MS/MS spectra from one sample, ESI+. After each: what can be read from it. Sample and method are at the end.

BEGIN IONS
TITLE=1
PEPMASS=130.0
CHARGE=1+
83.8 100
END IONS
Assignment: Tentative composition C5H8NO3+. The call may need more than this one scan. Retention time: 15.5 min. Collision energy 35.

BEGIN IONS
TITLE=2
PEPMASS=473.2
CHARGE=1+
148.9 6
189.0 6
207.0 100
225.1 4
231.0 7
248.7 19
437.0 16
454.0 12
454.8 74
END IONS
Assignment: Tentative composition C22H33O11+. The call may need more than this one scan. Retention time: 15.2 min. Collision energy 35.

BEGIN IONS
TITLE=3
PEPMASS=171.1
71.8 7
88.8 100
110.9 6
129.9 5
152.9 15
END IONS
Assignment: Tentative composition C9H19N2O+. The call may need more than this one scan. Retention time: 15.7 min. Collision energy 35.

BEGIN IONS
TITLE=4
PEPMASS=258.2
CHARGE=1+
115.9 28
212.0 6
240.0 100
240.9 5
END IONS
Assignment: Tentative composition C13H24NO4+. The call may need more than this one scan. Retention time: 15.0 min. Collision energy 35.

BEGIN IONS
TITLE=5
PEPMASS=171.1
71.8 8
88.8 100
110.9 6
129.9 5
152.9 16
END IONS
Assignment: Tentative composition C9H19N2O+. The call may need more than this one scan. Retention time: 15.8 min. Collision energy 35.

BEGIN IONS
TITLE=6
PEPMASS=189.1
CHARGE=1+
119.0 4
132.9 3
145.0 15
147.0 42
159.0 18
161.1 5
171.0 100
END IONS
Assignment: Tentative composition C13H17O+. The call may need more than this one scan. Retention time: 14.9 min. Collision energy 35.

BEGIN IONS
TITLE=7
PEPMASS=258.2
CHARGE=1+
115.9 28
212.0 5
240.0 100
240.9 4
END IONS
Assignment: Tentative composition C13H24NO4+. The call may need more than this one scan. Retention time: 15.0 min. Collision energy 35.

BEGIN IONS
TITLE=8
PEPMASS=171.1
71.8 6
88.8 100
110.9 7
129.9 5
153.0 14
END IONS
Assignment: Tentative composition C9H19N2O+. The call may need more than this one scan. Retention time: 15.8 min. Collision energy 35.

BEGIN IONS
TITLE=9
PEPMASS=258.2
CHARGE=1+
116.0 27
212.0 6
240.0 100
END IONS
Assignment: Tentative composition C13H24NO4+. The call may need more than this one scan. Retention time: 14.9 min. Collision energy 35.

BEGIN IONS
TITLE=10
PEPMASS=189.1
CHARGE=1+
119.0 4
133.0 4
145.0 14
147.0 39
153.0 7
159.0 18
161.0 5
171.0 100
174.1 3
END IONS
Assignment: Tentative composition C13H17O+. The call may need more than this one scan. Retention time: 15.0 min. Collision energy 35.

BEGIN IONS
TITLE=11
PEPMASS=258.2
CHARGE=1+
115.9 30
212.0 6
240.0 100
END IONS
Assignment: Tentative composition C13H24NO4+. The call may need more than this one scan. Retention time: 14.9 min. Collision energy 35.

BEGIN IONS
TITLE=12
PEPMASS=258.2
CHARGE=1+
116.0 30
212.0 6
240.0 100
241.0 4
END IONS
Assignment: Tentative composition C13H24NO4+. The call may need more than this one scan. Retention time: 15.0 min. Collision energy 35.

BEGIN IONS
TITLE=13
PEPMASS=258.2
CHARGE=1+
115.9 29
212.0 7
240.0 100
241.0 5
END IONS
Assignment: Tentative composition C13H24NO4+. The call may need more than this one scan. Retention time: 14.8 min. Collision energy 35.

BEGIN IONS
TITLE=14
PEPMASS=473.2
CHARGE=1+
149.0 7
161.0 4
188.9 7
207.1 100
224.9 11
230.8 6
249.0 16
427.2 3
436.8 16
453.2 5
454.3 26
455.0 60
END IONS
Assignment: Tentative composition C22H33O11+. The call may need more than this one scan. Retention time: 15.3 min. Collision energy 35.

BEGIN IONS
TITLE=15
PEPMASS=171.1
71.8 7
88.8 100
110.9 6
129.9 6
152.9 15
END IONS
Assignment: Tentative composition C9H19N2O+. The call may need more than this one scan. Retention time: 15.7 min. Collision energy 35.

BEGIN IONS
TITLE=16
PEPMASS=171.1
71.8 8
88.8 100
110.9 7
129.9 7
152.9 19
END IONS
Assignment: Tentative composition C9H19N2O+. The call may need more than this one scan. Retention time: 15.9 min. Collision energy 35.

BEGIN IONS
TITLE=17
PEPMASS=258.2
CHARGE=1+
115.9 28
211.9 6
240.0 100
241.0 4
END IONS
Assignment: Tentative composition C13H24NO4+. The call may need more than this one scan. Retention time: 15.1 min. Collision energy 35.

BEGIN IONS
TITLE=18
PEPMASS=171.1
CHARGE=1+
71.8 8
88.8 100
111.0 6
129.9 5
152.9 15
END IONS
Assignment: Tentative composition C9H19N2O+. The call may need more than this one scan. Retention time: 15.8 min. Collision energy 35.

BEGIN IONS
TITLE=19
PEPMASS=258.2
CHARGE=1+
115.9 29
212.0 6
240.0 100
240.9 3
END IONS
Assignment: Tentative composition C13H24NO4+. The call may need more than this one scan. Retention time: 15.0 min. Collision energy 35.

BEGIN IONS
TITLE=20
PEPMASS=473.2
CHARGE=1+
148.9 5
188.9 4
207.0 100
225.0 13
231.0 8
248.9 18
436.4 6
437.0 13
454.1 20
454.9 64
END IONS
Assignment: Tentative composition C22H33O11+. The call may need more than this one scan. Retention time: 15.1 min. Collision energy 35.

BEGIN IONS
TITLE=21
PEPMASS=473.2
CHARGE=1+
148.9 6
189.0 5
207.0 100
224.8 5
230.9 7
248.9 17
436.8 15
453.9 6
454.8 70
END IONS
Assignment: Tentative composition C22H33O11+. The call may need more than this one scan. Retention time: 15.2 min. Collision energy 35.

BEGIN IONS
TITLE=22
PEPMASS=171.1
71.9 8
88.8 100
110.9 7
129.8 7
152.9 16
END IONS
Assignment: Tentative composition C9H19N2O+. The call may need more than this one scan. Retention time: 15.7 min. Collision energy 35.

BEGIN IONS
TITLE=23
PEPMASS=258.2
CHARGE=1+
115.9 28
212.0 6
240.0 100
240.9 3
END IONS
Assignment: Tentative composition C13H24NO4+. The call may need more than this one scan. Retention time: 14.8 min. Collision energy 35.

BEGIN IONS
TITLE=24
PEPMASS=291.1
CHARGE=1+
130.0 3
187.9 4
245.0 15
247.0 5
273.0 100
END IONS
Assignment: Tentative composition C14H15N2O5+. The call may need more than this one scan. Retention time: 14.9 min. Collision energy 35.

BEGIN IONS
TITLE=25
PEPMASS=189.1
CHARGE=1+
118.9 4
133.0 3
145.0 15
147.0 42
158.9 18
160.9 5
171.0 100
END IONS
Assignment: Tentative composition C13H17O+. The call may need more than this one scan. Retention time: 14.9 min. Collision energy 35.

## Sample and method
Species named by the depositors: Solanum lycopersicum
Mass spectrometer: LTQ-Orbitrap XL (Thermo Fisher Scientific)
Run details: isolate: KTP001; organism: Solanum lycopersicum; tissue: fruit; dev stage: stage 4 fruit
Title: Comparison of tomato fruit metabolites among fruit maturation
